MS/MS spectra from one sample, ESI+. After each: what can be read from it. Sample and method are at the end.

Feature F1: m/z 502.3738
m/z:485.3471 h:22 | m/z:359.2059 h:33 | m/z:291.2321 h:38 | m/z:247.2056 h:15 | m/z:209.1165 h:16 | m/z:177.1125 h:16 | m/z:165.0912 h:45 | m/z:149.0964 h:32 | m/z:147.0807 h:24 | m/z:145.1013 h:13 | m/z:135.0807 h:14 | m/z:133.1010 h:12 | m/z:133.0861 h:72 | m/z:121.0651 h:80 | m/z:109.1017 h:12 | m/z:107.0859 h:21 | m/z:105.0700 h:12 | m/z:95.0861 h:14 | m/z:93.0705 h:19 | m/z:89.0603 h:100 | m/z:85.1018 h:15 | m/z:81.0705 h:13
Tentatively CCCCCCCCCc1ccc(OCCOCCOCCOCCOCCOCCO)cc1 or a related isomer (C27H48O7, [M+NH4]+). Class: Benzene and substituted derivatives. It comes off at 10.7 min.
Ranked candidates for C27H48O7 [M+NH4]+: CCCCCCC(C)(C)c1ccc(OCCOCCOCCOCCOCCOCCO)cc1 21%; CCCCCCCCCc1ccc(OCCOCCOCCOCCOCCOCCO)cc1 14%; none of these 65%

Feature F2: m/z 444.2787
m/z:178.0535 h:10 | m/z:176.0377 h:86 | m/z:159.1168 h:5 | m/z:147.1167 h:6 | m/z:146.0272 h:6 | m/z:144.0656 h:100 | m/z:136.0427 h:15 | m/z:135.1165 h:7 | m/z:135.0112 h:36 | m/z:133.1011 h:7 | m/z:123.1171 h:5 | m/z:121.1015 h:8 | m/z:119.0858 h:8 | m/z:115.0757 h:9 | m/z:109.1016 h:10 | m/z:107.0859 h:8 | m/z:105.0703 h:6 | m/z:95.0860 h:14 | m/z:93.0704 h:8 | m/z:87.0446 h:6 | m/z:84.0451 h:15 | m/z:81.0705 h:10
Ion formula probably C23H42NO5S+. A better scan would help confirm this. It comes off at 10.7 min.

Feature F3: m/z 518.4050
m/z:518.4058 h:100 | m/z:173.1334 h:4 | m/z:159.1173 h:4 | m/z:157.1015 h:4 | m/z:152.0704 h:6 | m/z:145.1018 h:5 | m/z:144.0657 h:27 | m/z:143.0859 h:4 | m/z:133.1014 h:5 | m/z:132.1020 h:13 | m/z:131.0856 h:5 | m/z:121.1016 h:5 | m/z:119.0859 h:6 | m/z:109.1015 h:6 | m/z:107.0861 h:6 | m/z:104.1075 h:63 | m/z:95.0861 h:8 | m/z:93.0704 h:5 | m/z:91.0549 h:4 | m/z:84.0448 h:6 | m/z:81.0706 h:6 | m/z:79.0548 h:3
Tentatively LDGCC 18:0, CCCCCCCCCCCCCCCCCC(=O)OCC(O)COC(OCC[N+](C)(C)C)C(=O)[O-] or a related isomer (C28H55NO7, [M+H]+). It comes off at 10.8 min.

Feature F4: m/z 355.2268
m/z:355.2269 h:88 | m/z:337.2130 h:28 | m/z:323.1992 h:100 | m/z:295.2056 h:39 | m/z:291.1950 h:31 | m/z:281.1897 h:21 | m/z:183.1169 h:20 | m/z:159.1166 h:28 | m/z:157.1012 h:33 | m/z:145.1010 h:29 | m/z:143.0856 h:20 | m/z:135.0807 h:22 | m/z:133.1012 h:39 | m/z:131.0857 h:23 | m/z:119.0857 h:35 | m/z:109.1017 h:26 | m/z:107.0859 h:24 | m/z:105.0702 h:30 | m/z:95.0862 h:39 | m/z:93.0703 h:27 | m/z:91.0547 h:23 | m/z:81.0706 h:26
The ion is C23H31O3+. It comes off at 10.8 min.

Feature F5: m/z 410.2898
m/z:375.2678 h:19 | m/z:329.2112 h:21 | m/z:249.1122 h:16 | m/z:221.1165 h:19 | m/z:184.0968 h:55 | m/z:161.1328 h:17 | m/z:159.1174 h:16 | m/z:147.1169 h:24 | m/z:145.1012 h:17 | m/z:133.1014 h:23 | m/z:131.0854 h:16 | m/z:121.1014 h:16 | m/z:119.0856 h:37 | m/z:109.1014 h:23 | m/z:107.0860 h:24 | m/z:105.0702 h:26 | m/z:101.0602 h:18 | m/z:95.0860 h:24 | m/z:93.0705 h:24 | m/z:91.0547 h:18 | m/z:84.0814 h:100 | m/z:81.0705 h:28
Ion formula probably C23H40NO5+. It comes off at 10.8 min.

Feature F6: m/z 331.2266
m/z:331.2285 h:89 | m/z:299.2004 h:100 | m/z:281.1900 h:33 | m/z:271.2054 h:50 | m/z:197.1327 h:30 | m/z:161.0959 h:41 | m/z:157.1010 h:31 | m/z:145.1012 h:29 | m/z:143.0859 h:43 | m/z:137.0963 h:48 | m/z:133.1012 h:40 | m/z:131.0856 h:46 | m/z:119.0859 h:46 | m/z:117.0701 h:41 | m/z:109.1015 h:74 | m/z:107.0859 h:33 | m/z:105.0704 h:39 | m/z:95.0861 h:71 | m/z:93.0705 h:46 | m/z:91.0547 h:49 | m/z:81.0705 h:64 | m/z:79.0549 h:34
The ion is C21H31O3+. It comes off at 10.8 min.

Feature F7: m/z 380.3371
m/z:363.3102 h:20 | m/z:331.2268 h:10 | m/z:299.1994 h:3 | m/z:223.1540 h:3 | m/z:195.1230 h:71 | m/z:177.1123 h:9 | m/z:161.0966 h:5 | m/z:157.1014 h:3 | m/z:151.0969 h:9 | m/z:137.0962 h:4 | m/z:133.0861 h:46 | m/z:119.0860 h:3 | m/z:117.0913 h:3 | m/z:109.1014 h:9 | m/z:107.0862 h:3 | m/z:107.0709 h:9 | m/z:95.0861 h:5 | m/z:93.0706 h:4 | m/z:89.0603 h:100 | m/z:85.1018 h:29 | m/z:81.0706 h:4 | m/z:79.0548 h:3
Likely 3,6,9,12-Tetraoxatetracosan-1-ol, CCCCCCCCCCCCOCCOCCOCCOCCO or a close isomer (C20H42O5, [M+NH4]+). Class: Organooxygen compounds. It comes off at 10.8 min.
Ranked candidates for C20H42O5 [M+NH4]+: 3,6,9,12-Tetraoxatetracosan-1-ol, CCCCCCCCCCCCOCCOCCOCCOCCO 80%; 2-[2-[2-[2-(3-methylundecoxy)ethoxy]ethoxy]ethoxy]ethanol, CCCCCCCCC(C)CCOCCOCCOCCOCCO 6%; none of these 14%

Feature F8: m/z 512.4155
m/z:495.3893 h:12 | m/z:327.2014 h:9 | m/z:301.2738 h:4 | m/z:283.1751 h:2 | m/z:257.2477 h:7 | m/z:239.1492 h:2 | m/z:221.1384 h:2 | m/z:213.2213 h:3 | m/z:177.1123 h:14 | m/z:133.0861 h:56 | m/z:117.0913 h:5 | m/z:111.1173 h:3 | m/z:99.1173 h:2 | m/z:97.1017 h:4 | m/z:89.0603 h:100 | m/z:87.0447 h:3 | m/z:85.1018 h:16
Likely Dodecylheptaglycol, CCCCCCCCCCCCOCCOCCOCCOCCOCCOCCOCCO or a close isomer (C26H54O8, [M+NH4]+). Class: Organooxygen compounds. It comes off at 10.9 min.
Ranked candidates for C26H54O8 [M+NH4]+: Dodecylheptaglycol, CCCCCCCCCCCCOCCOCCOCCOCCOCCOCCOCCO 70%; none of these 30%

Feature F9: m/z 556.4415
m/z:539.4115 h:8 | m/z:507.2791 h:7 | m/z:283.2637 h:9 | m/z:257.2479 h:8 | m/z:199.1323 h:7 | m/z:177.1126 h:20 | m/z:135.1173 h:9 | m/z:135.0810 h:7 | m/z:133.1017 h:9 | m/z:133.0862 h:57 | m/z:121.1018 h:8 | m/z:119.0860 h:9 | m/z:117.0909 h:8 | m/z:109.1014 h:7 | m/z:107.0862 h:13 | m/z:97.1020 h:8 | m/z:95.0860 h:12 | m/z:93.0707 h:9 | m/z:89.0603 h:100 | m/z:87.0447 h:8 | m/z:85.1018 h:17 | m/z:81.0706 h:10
Fragments: 177.1126 C8H17O4+, 107.0862 C8H11+, 89.0603 C4H9O2+, 85.1018 C6H13+. Tentatively Octaethylene glycol monododecyl ether, CCCCCCCCCCCCOCCOCCOCCOCCOCCOCCOCCOCCO or a related isomer (C28H58O9, [M+NH4]+). Class: Organooxygen compounds. It comes off at 10.9 min.
Ranked candidates for C28H58O9 [M+NH4]+: Octaethylene glycol monododecyl ether, CCCCCCCCCCCCOCCOCCOCCOCCOCCOCCOCCOCCO 69%; none of these 31%

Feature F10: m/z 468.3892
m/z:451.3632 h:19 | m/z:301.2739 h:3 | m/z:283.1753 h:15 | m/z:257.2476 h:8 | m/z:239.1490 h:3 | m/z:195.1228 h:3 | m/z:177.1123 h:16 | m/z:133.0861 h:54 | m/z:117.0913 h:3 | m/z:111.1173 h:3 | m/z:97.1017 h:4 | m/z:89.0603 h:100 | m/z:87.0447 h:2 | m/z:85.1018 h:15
Main product ions: 451.3632 C24H51O7+, 283.1753 C12H27O7+, 257.2476 C16H33O2+, 97.1017 C7H13+, 85.1018 C6H13+. C24H54NO7+; most likely C24H50O7 as [M+NH4]+. No structure assigned. Class: Organooxygen compounds. It comes off at 10.9 min.
Ranked candidates for C24H50O7 [M+NH4]+: Hexaethylene glycol monododecyl ether, CCCCCCCCCCCCOCCOCCOCCOCCOCCOCCO 34%; CCCCCCCCCCC(C)OCCOCCOCCOCCOCCOCCO (in silico) 5%; none of these 61%

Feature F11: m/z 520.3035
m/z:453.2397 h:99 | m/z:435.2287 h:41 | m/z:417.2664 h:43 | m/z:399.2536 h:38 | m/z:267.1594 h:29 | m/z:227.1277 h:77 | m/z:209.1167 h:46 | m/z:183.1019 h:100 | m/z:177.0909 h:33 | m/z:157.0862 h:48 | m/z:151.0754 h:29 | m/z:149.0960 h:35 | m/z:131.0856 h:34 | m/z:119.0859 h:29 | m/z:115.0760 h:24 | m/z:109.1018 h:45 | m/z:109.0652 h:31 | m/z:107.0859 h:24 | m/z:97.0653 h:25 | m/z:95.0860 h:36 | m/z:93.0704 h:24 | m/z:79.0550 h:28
Assigned ions: 227.1277 C12H19O4+, 183.1019 C10H15O3+, 157.0862 C8H13O3+. Ion formula probably C26H47ClNO7+. It comes off at 10.9 min.

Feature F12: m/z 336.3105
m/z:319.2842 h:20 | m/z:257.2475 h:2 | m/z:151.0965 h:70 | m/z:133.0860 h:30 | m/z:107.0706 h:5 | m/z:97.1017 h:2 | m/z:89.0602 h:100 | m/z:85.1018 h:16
Fragment formulas: 151.0965 C6H15O4+, 107.0706 C4H11O3+, 85.1018 C6H13+. Likely Triethylene Glycol Monododecyl Ether, CCCCCCCCCCCCOCCOCCOCCO or a close isomer (C18H38O4, [M+NH4]+). Class: Organooxygen compounds. It comes off at 10.9 min.
Ranked candidates for C18H38O4 [M+NH4]+: Triethylene Glycol Monododecyl Ether, CCCCCCCCCCCCOCCOCCOCCO 72%; 2-[2-[2-(10-methylundecoxy)ethoxy]ethoxy]ethanol, CC(C)CCCCCCCCCOCCOCCOCCO 6%; 2-[2-[2-(3-methylundecoxy)ethoxy]ethoxy]ethanol, CCCCCCCCC(C)CCOCCOCCOCCO 5%; 2-[2-[2-(9-methylundecoxy)ethoxy]ethoxy]ethanol, CCC(C)CCCCCCCCOCCOCCOCCO 4%; 2-[2-[2-(5-methylundecoxy)ethoxy]ethoxy]ethanol, CCCCCCC(C)CCCCOCCOCCOCCO 3%; none of these 10%

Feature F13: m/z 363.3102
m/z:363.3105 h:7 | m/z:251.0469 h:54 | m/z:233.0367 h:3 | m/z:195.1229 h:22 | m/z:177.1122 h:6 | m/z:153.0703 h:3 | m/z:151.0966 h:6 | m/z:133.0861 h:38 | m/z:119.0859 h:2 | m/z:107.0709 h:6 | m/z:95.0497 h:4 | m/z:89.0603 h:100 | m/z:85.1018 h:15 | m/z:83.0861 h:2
Tentatively 3,6,9,12-Tetraoxatetracosan-1-ol, CCCCCCCCCCCCOCCOCCOCCOCCO or a related isomer (C20H42O5, [M+H]+). Class: Organooxygen compounds. It comes off at 10.9 min.
Ranked candidates for C20H42O5 [M+H]+: 3,6,9,12-Tetraoxatetracosan-1-ol, CCCCCCCCCCCCOCCOCCOCCOCCO 68%; 2-[2-[2-[2-(3-methylundecoxy)ethoxy]ethoxy]ethoxy]ethanol, CCCCCCCCC(C)CCOCCOCCOCCOCCO 4%; none of these 28%

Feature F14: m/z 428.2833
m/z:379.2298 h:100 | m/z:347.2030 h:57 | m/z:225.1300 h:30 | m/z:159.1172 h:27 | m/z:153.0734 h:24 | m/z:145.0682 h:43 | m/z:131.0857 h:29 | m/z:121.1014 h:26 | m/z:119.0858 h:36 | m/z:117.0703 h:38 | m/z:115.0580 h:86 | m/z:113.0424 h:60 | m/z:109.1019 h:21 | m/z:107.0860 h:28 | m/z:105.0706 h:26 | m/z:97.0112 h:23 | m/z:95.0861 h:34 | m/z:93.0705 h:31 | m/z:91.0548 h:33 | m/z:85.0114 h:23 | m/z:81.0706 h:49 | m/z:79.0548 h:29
Fragments: 115.0580 C6H11S+, 113.0424 C6H9S+. C23H42NO4S+; most likely C23H38O4S as [M+NH4]+. No structure assigned. It comes off at 10.9 min.

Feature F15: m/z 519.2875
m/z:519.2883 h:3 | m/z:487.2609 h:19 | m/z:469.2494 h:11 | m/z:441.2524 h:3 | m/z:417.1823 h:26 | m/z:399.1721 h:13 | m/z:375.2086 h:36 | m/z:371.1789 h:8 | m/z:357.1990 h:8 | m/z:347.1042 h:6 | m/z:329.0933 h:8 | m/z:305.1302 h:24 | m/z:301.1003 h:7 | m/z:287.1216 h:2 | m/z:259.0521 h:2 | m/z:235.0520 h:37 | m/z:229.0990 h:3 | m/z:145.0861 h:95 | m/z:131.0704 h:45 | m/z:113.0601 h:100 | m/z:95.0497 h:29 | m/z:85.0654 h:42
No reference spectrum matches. No confident formula. Low-mass fragments fit 131.0704 C6H11O3+, 113.0601 C6H9O2+, 95.0497 C6H7O+, 85.0654 C5H9O+. It comes off at 11.0 min.

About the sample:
Source given for the study: environmental samples
Instrument: Q Exactive
This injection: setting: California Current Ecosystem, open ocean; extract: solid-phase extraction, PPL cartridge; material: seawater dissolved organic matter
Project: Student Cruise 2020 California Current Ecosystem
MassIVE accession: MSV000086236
